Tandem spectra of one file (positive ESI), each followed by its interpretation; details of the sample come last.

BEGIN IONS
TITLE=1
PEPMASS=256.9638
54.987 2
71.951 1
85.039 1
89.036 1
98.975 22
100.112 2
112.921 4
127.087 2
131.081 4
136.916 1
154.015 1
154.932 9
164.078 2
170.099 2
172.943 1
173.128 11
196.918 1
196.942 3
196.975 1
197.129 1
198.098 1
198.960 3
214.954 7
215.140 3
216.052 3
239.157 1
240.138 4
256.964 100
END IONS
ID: Likely inorganic or metal-containing ion. (p = 0.80). RT 1083 s.

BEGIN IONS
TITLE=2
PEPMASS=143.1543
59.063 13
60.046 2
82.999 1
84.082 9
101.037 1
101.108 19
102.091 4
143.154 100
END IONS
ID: C8H19N2+; most likely C8H18N2 as [M+H]+. No structure assigned. RT 1081 s.

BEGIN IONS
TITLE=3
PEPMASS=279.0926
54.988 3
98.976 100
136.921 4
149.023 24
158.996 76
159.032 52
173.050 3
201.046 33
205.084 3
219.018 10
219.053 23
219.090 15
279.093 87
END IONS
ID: Ion formula C18H16OP+; adduct and structure open. Much of the strong signal is not assigned to this ion. RT 1083 s.

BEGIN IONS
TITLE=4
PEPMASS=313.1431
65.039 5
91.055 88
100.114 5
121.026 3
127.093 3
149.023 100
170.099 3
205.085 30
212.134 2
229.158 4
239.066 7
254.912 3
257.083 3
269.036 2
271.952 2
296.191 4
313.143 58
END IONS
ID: [M+H]+ of C19H20O4; a weak lead is Benzyl butyl phthalate, CCCCOC(=O)c1ccccc1C(=O)OCc1ccccc1 or something close to it. Likely class: Benzene and substituted derivatives. A better scan would help confirm this. (p = 0.70). RT 1085 s.
Peak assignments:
  m/z 65.039 C5H5+
  m/z 149.023 C8H5O3+
  m/z 205.085 C12H13O3+
  m/z 313.143 precursor
Chance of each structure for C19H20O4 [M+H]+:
  70% Benzyl butyl phthalate, CCCCOC(=O)c1ccccc1C(=O)OCc1ccccc1
  30% other

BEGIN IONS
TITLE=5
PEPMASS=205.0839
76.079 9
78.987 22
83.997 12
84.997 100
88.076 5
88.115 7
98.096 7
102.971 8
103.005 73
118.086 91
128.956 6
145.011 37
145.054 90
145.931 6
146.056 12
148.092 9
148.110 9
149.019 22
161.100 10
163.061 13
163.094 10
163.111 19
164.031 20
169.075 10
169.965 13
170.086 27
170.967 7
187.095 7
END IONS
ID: Low-mass fragments fit 98.096 C6H12N+. RT 1087 s.

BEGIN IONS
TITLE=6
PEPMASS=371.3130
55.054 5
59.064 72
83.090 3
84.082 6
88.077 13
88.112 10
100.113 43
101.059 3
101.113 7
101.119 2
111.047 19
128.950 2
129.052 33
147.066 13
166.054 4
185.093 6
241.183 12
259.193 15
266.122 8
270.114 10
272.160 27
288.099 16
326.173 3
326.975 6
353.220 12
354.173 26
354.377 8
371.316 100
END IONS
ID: Ion formula probably C22H43O4+. A better scan would help confirm this. RT 1086 s.

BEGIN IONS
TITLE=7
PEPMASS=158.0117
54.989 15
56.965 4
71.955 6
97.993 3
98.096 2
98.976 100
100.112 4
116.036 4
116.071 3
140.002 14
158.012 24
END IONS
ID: Likely inorganic or metal-containing ion. (p = 0.80). RT 1087 s.

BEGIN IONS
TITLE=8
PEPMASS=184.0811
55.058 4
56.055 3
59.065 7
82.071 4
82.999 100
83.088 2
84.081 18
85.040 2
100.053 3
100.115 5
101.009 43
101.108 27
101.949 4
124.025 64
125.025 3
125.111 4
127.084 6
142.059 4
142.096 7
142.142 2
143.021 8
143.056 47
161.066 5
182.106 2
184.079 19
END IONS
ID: Low-mass fragments fit 84.081 C5H10N+. Possible markers: 84.081 (lysine or pipecolate immonium). RT 1082 s.

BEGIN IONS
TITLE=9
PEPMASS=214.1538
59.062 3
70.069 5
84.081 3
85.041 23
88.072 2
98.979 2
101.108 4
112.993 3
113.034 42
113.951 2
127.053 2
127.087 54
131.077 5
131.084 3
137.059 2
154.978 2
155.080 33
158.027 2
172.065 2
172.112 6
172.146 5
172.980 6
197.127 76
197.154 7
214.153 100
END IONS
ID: Precursor loses NH3 to 197.127, C3H9N to 155.080. Formula candidates: C10H20N3O2+ 0.91. Top candidate: [M+H]+ of C10H19N3O2. Under C10H20N3O2+: peaks explained: 197.127 C10H17N2O2+, 127.087 C6H11N2O+, 113.034 C4H5N2O2+, 101.108 C5H13N2+. RT 1087 s.

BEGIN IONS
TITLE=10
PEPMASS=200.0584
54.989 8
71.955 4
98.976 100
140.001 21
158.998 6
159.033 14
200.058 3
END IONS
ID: Probably not a sample metabolite as such: calcium adduct ion, CaC7H14NO3+. (p = 0.58). RT 1084 s.

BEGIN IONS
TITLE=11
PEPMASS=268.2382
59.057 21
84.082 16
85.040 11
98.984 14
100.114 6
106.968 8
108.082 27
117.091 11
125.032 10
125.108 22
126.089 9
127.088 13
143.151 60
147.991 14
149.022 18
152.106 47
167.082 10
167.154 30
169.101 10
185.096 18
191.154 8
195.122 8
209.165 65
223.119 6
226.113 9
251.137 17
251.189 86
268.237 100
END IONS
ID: Ion formula probably C15H30N3O+. Another ion of the same compound would help confirm this. RT 1084 s.

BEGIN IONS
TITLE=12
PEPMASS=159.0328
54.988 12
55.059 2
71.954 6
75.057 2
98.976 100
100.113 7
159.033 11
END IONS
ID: Likely inorganic or metal-containing ion. (p = 0.80). RT 1082 s.

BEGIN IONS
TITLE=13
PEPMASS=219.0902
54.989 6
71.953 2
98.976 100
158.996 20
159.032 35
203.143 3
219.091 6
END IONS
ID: Likely metal adduct ion. (p = 0.71). RT 1081 s.

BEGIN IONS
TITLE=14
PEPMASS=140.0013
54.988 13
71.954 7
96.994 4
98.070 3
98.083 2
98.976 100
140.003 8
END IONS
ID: Likely inorganic or metal-containing ion. (p = 0.80). RT 1084 s.

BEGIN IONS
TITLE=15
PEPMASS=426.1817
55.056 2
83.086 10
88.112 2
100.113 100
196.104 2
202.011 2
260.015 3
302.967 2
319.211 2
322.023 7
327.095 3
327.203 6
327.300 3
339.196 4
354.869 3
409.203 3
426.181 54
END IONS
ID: Low-mass fragments fit 100.113 C6H14N+, 83.086 C6H11+. RT 1086 s.

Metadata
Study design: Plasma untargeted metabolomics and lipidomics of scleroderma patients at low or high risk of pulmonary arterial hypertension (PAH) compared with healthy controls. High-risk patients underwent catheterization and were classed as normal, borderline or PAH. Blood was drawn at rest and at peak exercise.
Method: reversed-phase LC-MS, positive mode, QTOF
Run type: pooled QC
Dataset: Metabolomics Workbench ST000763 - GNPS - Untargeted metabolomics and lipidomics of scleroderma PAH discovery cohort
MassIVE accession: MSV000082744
